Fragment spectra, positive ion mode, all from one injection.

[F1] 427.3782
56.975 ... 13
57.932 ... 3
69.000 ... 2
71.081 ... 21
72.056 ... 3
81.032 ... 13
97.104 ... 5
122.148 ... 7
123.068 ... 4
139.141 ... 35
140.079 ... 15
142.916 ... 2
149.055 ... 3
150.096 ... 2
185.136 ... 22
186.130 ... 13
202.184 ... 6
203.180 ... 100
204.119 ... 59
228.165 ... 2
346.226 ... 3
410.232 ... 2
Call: Composition C26H51O4+; not identified further. This scan alone may not settle the call. Much of the strong signal is not assigned to this ion. Observed at 526 s.

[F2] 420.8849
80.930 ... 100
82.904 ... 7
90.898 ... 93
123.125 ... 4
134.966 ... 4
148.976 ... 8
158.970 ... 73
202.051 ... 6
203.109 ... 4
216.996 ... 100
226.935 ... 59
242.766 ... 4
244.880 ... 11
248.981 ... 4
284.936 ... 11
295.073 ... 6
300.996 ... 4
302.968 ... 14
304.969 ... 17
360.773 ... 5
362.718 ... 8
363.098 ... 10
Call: Likely inorganic or metal-containing ion. Estimated probability 0.65. Observed at 525 s.

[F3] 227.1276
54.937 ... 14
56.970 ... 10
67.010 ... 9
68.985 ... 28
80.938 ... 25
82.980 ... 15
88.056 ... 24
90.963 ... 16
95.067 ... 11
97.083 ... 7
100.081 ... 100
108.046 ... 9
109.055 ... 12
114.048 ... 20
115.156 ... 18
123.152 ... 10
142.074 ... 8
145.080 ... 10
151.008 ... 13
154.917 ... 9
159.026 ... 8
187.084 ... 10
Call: Composition C12H19O4+; not identified further. This scan alone may not settle the call. Much of the strong signal is not assigned to this ion. Observed at 526 s.

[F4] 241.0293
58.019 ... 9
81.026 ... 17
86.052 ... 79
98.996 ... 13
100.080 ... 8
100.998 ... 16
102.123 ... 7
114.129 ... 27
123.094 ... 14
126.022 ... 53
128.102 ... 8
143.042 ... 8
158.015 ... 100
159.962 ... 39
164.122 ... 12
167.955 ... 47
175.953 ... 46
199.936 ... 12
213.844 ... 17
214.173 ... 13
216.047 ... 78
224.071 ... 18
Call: Ion formula probably C12H10NaO2S+. This ion alone may not settle the call. Much of the strong signal is not assigned to this ion. Observed at 527 s.

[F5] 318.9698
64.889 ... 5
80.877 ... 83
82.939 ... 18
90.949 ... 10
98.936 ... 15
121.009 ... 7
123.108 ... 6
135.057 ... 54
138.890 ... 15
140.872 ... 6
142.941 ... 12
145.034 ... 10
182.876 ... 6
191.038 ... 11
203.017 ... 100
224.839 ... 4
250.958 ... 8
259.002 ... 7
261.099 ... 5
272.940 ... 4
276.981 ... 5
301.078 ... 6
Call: Likely inorganic or metal-containing ion. This scan alone may not settle the call. Estimated probability 0.78. Observed at 527 s.

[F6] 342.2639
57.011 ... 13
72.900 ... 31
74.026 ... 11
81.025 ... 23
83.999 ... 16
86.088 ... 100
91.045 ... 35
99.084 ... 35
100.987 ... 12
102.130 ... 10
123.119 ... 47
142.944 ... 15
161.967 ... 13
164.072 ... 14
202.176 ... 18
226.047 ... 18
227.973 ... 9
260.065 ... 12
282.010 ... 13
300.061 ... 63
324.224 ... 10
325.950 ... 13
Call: Ion formula probably C19H36NO4+. Much of the strong signal is not assigned to this ion. Observed at 525 s.

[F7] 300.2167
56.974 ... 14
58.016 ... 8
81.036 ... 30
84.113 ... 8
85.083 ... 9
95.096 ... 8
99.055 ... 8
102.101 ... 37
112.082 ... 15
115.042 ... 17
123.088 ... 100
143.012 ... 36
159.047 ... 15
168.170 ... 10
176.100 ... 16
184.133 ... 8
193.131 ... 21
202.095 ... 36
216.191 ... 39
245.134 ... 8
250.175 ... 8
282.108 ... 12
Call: Composition C16H30NO4+; not identified further. This scan alone may not settle the call. Much of the strong signal is not assigned to this ion. Observed at 525 s.

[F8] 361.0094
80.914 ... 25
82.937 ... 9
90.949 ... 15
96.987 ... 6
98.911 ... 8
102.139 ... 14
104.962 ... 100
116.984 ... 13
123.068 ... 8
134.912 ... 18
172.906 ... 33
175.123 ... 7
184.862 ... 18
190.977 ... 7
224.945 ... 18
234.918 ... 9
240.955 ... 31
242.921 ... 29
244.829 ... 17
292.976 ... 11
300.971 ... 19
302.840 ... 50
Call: Likely inorganic or metal-containing ion. Estimated probability 0.65. Observed at 527 s.

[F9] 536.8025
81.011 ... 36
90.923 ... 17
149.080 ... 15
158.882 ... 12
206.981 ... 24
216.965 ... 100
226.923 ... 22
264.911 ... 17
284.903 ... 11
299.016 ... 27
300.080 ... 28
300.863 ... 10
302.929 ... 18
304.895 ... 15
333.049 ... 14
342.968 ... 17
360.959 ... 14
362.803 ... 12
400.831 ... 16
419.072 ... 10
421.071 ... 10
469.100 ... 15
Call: Likely inorganic or metal-containing ion. Estimated probability 0.65. Observed at 526 s.

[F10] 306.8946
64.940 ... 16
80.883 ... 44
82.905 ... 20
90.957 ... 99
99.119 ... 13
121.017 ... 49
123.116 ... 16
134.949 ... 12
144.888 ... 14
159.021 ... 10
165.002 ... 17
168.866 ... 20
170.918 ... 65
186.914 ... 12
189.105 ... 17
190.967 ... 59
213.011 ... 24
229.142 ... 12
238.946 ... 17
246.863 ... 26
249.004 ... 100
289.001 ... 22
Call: No annotation. Observed at 524 s.

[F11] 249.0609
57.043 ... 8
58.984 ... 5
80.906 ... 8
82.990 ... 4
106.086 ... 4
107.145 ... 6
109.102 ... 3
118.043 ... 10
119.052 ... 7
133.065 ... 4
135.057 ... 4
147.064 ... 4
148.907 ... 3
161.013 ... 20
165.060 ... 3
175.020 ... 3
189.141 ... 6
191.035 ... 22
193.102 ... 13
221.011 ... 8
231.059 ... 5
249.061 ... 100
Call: Unassigned. Observed at 525 s.

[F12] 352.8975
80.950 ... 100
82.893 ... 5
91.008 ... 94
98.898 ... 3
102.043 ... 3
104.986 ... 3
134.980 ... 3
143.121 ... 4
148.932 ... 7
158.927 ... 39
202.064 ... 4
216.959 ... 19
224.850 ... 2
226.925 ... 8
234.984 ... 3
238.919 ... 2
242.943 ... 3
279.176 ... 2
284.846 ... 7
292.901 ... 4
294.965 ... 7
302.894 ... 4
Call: Likely inorganic or metal-containing ion. Estimated probability 0.65. Observed at 526 s.

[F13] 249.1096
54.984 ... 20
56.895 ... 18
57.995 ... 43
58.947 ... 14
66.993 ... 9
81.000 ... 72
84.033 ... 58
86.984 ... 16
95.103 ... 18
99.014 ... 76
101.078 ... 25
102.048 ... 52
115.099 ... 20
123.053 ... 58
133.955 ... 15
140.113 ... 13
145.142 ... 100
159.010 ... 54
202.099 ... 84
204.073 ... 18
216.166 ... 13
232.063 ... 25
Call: Composition C12H18NaO4+; not identified further. This ion alone may not settle the call. Much of the strong signal is not assigned to this ion. Observed at 525 s.

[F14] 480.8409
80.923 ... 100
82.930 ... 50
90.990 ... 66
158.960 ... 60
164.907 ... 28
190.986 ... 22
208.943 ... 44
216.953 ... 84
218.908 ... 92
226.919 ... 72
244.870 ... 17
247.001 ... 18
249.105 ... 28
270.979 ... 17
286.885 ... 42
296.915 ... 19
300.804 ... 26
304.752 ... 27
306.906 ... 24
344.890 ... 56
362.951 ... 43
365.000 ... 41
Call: Likely inorganic or metal-containing ion. Estimated probability 0.65. Observed at 527 s.

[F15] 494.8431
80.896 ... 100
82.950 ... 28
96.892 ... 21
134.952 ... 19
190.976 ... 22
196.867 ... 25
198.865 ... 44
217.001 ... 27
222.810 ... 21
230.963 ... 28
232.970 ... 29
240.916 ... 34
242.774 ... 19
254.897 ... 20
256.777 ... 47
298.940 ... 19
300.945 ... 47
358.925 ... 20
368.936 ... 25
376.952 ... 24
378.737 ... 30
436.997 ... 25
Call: Likely inorganic or metal-containing ion. Estimated probability 0.65. Observed at 527 s.

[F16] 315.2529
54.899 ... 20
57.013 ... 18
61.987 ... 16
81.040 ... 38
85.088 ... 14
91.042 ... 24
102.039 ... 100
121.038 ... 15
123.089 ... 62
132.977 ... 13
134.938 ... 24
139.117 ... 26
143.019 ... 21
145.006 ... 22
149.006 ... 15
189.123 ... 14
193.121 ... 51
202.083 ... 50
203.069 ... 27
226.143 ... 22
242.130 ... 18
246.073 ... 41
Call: Composition C18H35O4+; not identified further. This scan alone may not settle the call. Much of the strong signal is not assigned to this ion. Observed at 526 s.

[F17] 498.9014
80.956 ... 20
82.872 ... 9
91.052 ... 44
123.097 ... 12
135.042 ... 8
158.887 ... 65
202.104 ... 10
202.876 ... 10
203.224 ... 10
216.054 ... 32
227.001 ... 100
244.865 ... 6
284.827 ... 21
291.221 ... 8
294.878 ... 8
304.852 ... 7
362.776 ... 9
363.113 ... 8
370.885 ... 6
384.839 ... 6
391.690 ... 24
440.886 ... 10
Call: Probably not a sample metabolite as such: salt cluster ion, C7H3O10F6Na6+. This scan alone may not settle the call. Estimated probability 0.94. Observed at 525 s.

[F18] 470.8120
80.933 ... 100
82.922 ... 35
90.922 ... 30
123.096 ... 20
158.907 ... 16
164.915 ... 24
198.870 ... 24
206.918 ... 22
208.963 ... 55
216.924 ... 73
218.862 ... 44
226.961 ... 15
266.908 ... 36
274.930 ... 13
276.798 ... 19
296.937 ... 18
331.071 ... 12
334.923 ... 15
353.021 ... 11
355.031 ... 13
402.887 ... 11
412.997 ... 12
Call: Likely inorganic or metal-containing ion. Estimated probability 0.65. Observed at 526 s.

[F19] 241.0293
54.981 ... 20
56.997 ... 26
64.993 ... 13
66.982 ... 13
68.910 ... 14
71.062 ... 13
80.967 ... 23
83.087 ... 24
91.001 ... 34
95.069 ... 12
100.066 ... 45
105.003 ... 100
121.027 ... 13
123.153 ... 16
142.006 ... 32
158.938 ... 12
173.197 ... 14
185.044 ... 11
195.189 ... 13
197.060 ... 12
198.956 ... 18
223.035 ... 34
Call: Ion formula probably C12H10NaO2S+. This ion alone may not settle the call. Much of the strong signal is not assigned to this ion. Observed at 525 s.

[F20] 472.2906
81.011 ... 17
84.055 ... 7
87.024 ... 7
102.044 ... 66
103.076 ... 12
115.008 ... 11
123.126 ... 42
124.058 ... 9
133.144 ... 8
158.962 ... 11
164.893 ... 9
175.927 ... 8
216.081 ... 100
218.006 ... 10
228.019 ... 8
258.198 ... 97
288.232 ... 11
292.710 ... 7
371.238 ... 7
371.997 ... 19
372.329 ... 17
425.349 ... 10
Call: Unknown. Observed at 526 s.

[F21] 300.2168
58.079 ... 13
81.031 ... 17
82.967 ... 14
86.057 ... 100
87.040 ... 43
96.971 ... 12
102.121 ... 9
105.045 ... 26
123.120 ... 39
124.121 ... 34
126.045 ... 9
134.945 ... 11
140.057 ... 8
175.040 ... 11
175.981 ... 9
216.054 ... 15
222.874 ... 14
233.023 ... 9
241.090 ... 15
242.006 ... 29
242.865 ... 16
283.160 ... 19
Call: Ion formula probably C16H30NO4+. Much of the strong signal is not assigned to this ion. Observed at 527 s.

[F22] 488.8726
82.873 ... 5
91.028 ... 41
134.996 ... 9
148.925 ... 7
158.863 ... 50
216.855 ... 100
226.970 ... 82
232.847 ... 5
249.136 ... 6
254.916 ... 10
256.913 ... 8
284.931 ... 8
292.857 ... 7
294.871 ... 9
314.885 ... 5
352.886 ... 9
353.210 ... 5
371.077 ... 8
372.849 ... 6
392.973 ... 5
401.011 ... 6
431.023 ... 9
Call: Likely inorganic or metal-containing ion. Estimated probability 0.65. Observed at 526 s.

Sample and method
Organism or sample type: Homo sapiens
Acquired on: Orbitrap Eclipse
Sample: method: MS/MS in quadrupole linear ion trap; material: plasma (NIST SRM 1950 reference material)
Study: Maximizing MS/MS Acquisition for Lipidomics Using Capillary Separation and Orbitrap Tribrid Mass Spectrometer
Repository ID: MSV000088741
